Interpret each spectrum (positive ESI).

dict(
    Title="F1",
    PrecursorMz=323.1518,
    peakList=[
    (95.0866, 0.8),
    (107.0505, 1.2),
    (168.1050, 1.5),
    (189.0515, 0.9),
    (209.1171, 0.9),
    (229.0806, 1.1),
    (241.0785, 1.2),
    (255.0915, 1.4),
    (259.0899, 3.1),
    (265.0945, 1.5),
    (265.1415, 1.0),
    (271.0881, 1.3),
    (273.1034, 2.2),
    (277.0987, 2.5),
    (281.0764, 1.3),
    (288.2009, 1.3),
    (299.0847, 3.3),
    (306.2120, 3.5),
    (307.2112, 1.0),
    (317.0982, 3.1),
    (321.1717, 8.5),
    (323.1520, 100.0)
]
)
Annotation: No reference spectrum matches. No formula scored well. Precursor loses C5H8 to 255.0915. By mass alone: 95.0866 C7H11+. Eluted at 236 s.

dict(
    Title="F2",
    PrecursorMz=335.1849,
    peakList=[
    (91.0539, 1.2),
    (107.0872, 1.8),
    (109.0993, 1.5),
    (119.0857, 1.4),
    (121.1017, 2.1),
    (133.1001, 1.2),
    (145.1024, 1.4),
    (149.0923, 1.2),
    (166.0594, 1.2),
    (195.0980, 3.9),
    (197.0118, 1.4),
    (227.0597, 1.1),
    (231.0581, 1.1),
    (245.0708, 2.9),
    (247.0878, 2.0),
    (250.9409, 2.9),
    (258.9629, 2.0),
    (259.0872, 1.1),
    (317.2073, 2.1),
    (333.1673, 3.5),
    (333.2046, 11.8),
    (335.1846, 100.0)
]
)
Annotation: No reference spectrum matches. No formula scored well. By mass alone: 107.0872 C8H11+. Eluted at 313 s.

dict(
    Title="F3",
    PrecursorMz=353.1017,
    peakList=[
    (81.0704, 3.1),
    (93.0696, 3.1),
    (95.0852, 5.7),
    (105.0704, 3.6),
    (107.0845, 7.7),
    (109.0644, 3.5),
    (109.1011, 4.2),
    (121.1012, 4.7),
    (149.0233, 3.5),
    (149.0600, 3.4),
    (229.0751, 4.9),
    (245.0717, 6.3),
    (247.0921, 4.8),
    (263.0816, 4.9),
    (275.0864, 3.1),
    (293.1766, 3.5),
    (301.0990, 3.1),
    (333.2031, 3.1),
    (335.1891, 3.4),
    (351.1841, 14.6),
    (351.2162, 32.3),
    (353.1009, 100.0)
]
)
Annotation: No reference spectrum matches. No formula scored well. Eluted at 313 s.

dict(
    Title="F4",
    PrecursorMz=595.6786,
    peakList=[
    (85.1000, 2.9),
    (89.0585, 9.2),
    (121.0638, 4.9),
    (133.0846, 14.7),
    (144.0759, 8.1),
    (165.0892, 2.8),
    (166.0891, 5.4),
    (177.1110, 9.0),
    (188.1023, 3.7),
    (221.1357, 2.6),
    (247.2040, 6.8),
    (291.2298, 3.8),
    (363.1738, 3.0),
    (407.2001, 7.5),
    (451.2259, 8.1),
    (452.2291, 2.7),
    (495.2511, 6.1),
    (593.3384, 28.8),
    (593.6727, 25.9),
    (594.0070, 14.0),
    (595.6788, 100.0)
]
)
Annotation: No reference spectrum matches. No formula scored well. By mass alone: 89.0585 C4H9O2+, 85.1000 C6H13+. Eluted at 412 s.

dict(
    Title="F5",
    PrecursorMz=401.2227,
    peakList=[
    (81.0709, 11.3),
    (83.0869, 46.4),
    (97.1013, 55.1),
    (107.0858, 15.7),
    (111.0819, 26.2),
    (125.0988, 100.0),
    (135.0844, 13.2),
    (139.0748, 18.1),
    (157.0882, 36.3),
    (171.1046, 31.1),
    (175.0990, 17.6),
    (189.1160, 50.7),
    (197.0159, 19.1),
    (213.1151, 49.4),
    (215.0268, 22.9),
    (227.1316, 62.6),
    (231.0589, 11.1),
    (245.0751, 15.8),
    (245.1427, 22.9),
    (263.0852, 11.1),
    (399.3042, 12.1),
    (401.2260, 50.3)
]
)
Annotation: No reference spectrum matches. No formula scored well. By mass alone: 97.1013 C7H13+, 83.0869 C6H11+, 81.0709 C6H9+. Eluted at 276 s.

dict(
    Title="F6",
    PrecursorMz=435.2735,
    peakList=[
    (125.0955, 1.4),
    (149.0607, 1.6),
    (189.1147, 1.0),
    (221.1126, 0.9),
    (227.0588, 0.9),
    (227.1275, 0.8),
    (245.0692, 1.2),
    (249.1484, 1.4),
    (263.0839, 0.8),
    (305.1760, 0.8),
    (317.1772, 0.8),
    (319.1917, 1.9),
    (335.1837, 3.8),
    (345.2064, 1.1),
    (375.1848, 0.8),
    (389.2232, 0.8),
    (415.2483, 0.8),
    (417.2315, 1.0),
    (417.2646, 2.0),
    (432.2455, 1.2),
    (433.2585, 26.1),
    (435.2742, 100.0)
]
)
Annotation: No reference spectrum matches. Formula candidates: C20H39N2O8+ 0.08. Eluted at 310 s.

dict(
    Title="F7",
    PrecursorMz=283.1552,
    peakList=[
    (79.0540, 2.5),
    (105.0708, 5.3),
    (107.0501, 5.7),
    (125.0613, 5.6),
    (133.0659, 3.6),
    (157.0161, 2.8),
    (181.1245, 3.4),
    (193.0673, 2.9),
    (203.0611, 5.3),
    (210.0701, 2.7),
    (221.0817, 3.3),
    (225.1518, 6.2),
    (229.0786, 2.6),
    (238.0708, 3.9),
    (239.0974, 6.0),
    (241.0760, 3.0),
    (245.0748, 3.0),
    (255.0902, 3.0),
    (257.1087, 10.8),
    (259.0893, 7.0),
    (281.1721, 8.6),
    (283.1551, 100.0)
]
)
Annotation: Ion formula probably C15H23O5+. This ion alone may not settle the call. Eluted at 219 s.

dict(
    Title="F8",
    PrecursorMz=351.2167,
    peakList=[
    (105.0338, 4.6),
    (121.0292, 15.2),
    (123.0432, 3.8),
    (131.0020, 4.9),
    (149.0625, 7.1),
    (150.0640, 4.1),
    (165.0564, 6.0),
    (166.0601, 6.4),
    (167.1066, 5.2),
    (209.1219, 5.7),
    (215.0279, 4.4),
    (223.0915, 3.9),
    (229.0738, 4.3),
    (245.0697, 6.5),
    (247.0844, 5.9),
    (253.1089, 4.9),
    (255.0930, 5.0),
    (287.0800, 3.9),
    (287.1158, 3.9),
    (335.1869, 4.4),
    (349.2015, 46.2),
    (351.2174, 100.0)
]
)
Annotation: Ion formula probably C20H31O5+. Eluted at 305 s.

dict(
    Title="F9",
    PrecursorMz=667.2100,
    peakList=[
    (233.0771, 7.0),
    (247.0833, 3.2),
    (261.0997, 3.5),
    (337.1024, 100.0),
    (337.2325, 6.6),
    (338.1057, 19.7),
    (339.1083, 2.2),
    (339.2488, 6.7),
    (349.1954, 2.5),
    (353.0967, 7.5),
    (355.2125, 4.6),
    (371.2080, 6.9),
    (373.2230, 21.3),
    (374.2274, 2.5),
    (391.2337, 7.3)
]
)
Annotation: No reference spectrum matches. Formula candidates: C31H41O12P2+ 0.19. Eluted at 372 s.

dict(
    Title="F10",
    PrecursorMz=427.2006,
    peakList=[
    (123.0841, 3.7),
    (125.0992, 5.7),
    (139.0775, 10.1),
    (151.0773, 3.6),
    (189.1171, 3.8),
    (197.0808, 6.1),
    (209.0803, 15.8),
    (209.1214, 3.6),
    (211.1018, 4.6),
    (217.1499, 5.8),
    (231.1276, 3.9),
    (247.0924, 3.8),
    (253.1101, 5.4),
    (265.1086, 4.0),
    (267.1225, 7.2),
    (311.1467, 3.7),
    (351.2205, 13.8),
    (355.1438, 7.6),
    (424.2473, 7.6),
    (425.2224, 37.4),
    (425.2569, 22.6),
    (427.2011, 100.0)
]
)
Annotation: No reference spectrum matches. No formula scored well. Eluted at 259 s.

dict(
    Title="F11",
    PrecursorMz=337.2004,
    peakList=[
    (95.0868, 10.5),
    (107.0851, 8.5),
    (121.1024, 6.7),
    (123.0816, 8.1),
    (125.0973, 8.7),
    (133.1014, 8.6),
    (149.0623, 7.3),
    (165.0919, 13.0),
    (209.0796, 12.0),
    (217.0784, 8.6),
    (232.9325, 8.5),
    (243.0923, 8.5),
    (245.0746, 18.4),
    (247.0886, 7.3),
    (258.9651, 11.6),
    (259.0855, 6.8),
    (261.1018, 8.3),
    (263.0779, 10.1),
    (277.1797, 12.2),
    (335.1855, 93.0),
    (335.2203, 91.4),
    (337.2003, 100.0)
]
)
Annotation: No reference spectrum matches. No formula scored well. Precursor loses C2H4O2 to 277.1797. By mass alone: 121.1024 C9H13+, 95.0868 C7H11+. Eluted at 318 s.

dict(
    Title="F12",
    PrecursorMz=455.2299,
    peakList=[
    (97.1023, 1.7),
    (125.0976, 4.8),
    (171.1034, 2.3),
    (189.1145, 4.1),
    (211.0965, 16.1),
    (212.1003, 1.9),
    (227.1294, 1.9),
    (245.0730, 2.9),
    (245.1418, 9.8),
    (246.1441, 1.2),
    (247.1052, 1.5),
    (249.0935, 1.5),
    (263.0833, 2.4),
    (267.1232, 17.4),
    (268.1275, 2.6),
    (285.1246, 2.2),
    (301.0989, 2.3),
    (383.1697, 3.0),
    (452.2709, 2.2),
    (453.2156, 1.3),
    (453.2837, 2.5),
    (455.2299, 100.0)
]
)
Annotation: Ion formula probably C21H36NaO9+. Eluted at 288 s.

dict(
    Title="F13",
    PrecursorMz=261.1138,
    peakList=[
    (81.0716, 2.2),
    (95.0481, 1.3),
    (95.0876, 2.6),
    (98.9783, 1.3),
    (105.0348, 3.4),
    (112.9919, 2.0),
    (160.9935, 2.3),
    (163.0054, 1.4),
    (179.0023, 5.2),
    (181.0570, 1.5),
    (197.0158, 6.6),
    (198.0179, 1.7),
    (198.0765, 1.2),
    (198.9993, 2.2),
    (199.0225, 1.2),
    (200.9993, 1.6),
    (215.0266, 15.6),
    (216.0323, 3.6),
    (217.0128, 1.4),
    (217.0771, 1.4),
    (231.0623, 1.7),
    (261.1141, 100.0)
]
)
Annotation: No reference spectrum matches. No formula scored well. By mass alone: 81.0716 C6H9+. Eluted at 272 s.

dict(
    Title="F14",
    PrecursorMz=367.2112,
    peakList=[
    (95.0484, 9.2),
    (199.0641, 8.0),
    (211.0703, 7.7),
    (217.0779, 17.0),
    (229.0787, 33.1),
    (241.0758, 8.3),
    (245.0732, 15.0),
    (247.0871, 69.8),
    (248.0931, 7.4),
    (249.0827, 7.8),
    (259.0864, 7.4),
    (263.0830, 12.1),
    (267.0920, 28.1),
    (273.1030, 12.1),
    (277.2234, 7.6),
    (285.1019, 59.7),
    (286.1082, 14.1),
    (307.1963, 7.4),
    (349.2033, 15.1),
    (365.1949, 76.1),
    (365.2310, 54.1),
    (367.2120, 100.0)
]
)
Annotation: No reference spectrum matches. No formula scored well. Precursor loses H2O to 349.2033. Eluted at 297 s.

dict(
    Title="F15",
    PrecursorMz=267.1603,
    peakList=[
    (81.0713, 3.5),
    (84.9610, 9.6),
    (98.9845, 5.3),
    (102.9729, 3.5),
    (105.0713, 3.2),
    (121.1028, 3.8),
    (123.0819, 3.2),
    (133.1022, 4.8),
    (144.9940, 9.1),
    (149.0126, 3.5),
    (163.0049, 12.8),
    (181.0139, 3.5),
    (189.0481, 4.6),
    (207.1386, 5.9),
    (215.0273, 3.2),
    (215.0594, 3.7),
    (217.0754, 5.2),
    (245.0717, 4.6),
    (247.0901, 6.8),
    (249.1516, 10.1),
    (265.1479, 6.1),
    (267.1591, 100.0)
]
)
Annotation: Ion formula probably C15H23O4+. Eluted at 283 s.

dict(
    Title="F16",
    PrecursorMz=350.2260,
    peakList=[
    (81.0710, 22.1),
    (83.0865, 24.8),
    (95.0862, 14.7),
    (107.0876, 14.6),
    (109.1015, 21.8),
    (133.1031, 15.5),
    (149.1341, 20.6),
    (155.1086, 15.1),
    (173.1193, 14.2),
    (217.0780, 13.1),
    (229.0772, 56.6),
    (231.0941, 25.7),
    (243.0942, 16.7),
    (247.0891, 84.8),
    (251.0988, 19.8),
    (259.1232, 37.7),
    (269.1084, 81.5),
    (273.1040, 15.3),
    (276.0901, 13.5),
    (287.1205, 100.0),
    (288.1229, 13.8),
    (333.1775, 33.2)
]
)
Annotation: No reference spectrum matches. No formula scored well. By mass alone: 155.1086 C9H15O2+, 149.1341 C11H17+, 95.0862 C7H11+, 83.0865 C6H11+, 81.0710 C6H9+. Eluted at 282 s.

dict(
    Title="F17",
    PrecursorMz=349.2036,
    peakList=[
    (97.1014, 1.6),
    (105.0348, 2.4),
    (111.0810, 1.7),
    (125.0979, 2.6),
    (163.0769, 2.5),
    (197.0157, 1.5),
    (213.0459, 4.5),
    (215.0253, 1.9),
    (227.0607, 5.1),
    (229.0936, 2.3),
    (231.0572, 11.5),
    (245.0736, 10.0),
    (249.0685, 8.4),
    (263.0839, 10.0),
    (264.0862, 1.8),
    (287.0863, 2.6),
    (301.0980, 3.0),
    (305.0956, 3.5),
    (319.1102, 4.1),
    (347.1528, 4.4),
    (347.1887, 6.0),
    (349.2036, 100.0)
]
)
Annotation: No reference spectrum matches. No formula scored well. By mass alone: 125.0979 C8H13O+, 97.1014 C7H13+. Eluted at 276 s.

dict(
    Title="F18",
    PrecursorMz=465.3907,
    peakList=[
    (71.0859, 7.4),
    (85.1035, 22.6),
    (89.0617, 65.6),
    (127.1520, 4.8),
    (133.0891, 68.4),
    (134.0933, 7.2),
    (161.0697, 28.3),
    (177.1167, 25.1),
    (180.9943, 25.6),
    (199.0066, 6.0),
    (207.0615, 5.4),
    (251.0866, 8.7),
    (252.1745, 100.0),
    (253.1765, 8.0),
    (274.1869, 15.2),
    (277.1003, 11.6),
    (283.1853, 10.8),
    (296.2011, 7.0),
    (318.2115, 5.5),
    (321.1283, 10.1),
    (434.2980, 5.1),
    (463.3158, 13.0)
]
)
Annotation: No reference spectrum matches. No formula scored well. By mass alone: 89.0617 C4H9O2+, 71.0859 C5H11+. Eluted at 448 s.

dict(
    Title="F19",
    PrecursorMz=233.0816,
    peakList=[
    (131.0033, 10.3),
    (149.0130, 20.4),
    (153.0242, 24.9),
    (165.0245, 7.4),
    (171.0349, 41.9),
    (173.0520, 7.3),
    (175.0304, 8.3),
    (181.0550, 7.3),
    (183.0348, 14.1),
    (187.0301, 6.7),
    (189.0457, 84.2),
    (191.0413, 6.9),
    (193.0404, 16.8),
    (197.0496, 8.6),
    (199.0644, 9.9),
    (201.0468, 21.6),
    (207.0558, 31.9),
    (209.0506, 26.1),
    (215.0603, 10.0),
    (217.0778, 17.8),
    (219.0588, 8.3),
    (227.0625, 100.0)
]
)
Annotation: Ion formula probably C11H14NaO4+. This ion alone may not settle the call. Some main peaks are unassigned, so the spectrum may be mixed. Eluted at 291 s.

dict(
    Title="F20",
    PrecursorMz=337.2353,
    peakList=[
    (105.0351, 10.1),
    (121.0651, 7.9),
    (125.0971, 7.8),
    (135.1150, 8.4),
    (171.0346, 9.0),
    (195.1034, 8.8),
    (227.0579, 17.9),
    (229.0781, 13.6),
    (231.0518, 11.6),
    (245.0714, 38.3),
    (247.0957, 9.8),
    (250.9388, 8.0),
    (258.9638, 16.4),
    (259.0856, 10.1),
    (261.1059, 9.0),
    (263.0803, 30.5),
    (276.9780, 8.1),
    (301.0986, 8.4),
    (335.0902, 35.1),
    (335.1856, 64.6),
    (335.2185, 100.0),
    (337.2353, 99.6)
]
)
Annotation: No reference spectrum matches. No formula scored well. Eluted at 328 s.

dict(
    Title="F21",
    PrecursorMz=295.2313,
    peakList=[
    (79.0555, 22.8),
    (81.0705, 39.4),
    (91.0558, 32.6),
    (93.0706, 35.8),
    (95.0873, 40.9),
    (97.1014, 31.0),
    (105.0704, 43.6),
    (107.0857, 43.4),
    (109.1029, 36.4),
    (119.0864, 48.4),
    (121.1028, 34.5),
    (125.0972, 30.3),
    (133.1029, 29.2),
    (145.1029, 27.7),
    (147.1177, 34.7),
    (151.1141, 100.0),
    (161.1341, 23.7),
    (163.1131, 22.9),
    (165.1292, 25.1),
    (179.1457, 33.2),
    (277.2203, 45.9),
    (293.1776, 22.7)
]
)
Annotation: Fragment formulas: 119.0864 C9H11+, 107.0857 C8H11+, 105.0704 C8H9+. Composition C18H31O3+; not identified further. (p = 0.97). Eluted at 281 s.

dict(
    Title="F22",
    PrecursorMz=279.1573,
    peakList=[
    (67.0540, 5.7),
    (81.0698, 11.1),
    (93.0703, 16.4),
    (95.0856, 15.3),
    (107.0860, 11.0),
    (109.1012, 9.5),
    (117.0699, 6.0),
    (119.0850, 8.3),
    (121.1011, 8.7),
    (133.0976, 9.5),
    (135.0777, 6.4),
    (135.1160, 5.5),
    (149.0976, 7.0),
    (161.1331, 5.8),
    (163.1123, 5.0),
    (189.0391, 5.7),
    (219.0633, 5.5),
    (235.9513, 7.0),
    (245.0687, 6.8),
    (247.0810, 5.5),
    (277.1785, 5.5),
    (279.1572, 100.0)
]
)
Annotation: Ion formula probably C16H23O4+. The call may need more than this one scan. (p = 0.60). Eluted at 334 s.
Chance of each structure for C16H22O4 [M+H]+: Dibutyl phthalate, CCCCOC(=O)c1ccccc1C(=O)OCCCC: 30%; Diisobutyl phthalate, CC(C)COC(=O)c1ccccc1C(=O)OCC(C)C: 3%; something else: 67%

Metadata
Organism: Homo sapiens
Acquired on: impact
Method: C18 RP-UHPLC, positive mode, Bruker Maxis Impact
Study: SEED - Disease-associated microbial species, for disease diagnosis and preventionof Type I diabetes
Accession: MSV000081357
